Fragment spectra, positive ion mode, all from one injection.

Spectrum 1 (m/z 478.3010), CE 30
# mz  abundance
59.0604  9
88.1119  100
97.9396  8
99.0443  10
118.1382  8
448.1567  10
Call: Low-mass fragments fit 99.0443 C5H7O2+, 88.1119 C5H14N+, 59.0604 C2H7N2+. Formula: undetermined. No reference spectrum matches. The spectrum may be mixed. tR 9.9 min.

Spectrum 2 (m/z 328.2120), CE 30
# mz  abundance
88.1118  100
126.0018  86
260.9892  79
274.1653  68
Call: Best ion formula, uncertain: C17H30NO5+. This ion alone may not settle the call. The spectrum may be mixed. tR 9.9 min.
Assigned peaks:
  274.1653 = C13H24NO5+
  88.1118 = C5H14N+

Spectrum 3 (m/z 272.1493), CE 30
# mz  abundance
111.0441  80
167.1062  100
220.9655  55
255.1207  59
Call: Best ion formula, uncertain: C13H22NO5+. A better scan would help confirm this. The spectrum may be mixed. tR 9.9 min.
Assigned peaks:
  167.1062 = C10H15O2+
  111.0441 = C6H7O2+

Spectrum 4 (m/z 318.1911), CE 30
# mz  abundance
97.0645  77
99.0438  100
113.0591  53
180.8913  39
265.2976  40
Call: Best ion formula, uncertain: C15H28NO6+. tR 9.9 min.
Assigned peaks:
  113.0591 = C6H9O2+
  99.0438 = C5H7O2+
  97.0645 = C6H9O+

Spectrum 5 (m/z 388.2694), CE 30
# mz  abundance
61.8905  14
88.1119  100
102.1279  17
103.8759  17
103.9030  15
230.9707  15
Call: Best ion formula, uncertain: C20H38NO6+. The spectrum may be mixed. tR 9.9 min.
Ranked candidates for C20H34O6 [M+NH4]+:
  TXB2, CCCCCC(O)C=CC1OC(O)CC(O)C1CC=CCCCC(=O)O 10%
  something else 90%
Assigned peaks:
  102.1279 = C6H16N+
  88.1119 = C5H14N+

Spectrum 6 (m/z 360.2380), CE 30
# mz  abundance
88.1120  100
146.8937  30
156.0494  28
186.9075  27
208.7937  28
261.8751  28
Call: Best ion formula, uncertain: C18H34NO6+. A better scan would help confirm this. The spectrum may be mixed. tR 9.9 min.
Assigned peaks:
  156.0494 = C3H10NO6+
  88.1120 = C5H14N+

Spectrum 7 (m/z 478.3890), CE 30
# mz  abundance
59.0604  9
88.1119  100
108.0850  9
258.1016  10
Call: Best ion formula, uncertain: C29H52NO4+. Class: Steroids and steroid derivatives. The spectrum may be mixed. tR 9.9 min.
Assigned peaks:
  88.1119 = C5H14N+

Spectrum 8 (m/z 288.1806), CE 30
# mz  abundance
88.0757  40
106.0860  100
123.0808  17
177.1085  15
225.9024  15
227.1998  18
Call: Ion formula C14H26NO5+; adduct and structure open. A better scan would help confirm this. The spectrum may be mixed. tR 9.9 min.
Assigned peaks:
  123.0808 = C8H11O+
  106.0860 = C4H12NO2+
  88.0757 = C4H10NO+

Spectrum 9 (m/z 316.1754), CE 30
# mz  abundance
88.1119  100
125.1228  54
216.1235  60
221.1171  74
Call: Best ion formula, uncertain: C15H26NO6+. The spectrum may be mixed. tR 9.9 min.
Ranked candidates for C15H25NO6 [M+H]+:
  CC(C)(C)OC(=O)NC(C(=O)O)C1CCC2(CC1)OCCO2 18%
  something else 82%
Assigned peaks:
  221.1171 = C13H17O3+
  216.1235 = C10H18NO4+
  88.1119 = C5H14N+

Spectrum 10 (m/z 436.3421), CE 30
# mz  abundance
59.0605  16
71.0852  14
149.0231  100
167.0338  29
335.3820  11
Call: Ion C26H46NO4+, likely [M+NH4]+ of C26H42O4; structure open. Class: Benzene and substituted derivatives. tR 10.0 min.
Ranked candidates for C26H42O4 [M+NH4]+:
  Dinonyl phthalate, CCCCCCCCCOC(=O)c1ccccc1C(=O)OCCCCCCCCC 11%
  Octyl decyl phthalate, CCCCCCCCCCOC(=O)c1ccccc1C(=O)OCCCCCCCC 5%
  1-O-heptyl 2-O-undecyl benzene-1,2-dicarboxylate, CCCCCCCCCCCOC(=O)c1ccccc1C(=O)OCCCCCCC 4%
  bis(2-ethylheptyl) benzene-1,2-dicarboxylate, CCCCCC(CC)COC(=O)c1ccccc1C(=O)OCC(CC)CCCCC 3%
  something else 77%
Assigned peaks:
  167.0338 = C8H7O4+
  149.0231 = C8H5O3+
  71.0852 = C5H11+

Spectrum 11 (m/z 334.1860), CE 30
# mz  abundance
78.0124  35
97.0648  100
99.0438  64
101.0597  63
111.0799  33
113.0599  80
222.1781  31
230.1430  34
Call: Ion formula C15H28NO7+; adduct and structure open. A better scan would help confirm this. The spectrum may be mixed. tR 10.0 min.
Assigned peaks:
  113.0599 = C6H9O2+
  111.0799 = C7H11O+
  101.0597 = C5H9O2+
  99.0438 = C5H7O2+
  97.0648 = C6H9O+

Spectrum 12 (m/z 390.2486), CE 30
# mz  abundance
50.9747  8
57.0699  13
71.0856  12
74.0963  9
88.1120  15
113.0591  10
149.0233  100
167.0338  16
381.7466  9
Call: Low-mass fragments fit 113.0591 C6H9O2+, 88.1120 C5H14N+, 74.0963 C4H12N+, 71.0856 C5H11+, 57.0699 C4H9+. Formula: undetermined. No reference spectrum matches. tR 10.0 min.

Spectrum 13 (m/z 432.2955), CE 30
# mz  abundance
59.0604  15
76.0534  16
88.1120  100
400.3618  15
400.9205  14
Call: Low-mass fragments fit 88.1120 C5H14N+, 59.0604 C2H7N2+. Formula: undetermined. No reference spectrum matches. The spectrum may be mixed. tR 10.0 min.

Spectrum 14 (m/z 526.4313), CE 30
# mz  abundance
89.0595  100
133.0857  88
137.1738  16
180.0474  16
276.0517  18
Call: Ion C27H60NO8+, likely [M+NH4]+ of C27H56O8; structure open. A better scan would help confirm this. tR 10.0 min.
Ranked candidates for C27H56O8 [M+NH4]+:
  CCCCCCCCCCCCCOCCOCCOCCOCCOCCOCCOCCO 21%
  CCCCCCCCCCCC(C)OCCOCCOCCOCCOCCOCCOCCO (in silico) 5%
  something else 74%

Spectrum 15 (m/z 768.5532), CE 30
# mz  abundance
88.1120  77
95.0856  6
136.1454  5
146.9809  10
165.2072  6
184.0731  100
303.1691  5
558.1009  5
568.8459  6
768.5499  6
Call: Ion C43H79NO8P+, likely [M+H]+ of C43H78NO8P; structure open. Class: Glycerophospholipids. The spectrum may be mixed. tR 10.0 min.
Assigned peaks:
  768.5499 = C43H79NO8P+ (precursor)
  184.0731 = C5H15NO4P+
  95.0856 = C7H11+
  88.1120 = C5H14N+

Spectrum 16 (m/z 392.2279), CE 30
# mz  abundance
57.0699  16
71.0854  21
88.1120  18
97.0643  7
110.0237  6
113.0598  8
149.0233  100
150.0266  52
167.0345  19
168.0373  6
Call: Best ion formula, uncertain: C18H34NO8+. This ion alone may not settle the call. The spectrum may be mixed. tR 10.0 min.
Assigned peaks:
  167.0345 = C8H7O4+
  149.0233 = C8H5O3+
  113.0598 = C6H9O2+
  110.0237 = C5H4NO2+
  97.0643 = C6H9O+
  88.1120 = C5H14N+
  71.0854 = C5H11+
  57.0699 = C4H9+

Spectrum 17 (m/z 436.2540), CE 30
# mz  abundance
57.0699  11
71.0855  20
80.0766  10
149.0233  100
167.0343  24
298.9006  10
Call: Low-mass fragments fit 71.0855 C5H11+, 57.0699 C4H9+. Formula: undetermined. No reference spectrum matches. The spectrum may be mixed. tR 10.0 min.

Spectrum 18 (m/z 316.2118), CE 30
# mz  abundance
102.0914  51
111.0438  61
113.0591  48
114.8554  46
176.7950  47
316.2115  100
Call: Best ion formula, uncertain: C16H30NO5+. The spectrum may be mixed. tR 10.0 min.
Assigned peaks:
  316.2115 = C16H30NO5+ (precursor)
  113.0591 = C6H9O2+
  111.0438 = C6H7O2+
  102.0914 = C5H12NO+

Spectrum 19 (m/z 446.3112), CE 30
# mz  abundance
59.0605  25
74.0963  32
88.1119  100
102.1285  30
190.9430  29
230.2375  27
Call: Low-mass fragments fit 88.1119 C5H14N+, 74.0963 C4H12N+, 59.0605 C2H7N2+. Formula: undetermined. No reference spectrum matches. The spectrum may be mixed. tR 10.0 min.

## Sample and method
Sample origin: Caenorhabditis elegans
Acquired on: Thermo Orbitrap ID-X Tribrid
Study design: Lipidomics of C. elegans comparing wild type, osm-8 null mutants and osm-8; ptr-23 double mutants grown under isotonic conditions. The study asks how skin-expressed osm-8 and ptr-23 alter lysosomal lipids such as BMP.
Genotype: osm-8(dr170) mutant
Material: whole worms (day 1 adults)
Time: day 1 adult
Medium: NGM plates with OP50, 51 mM NaCl
Method: positive mode lipidomics, C18
Study: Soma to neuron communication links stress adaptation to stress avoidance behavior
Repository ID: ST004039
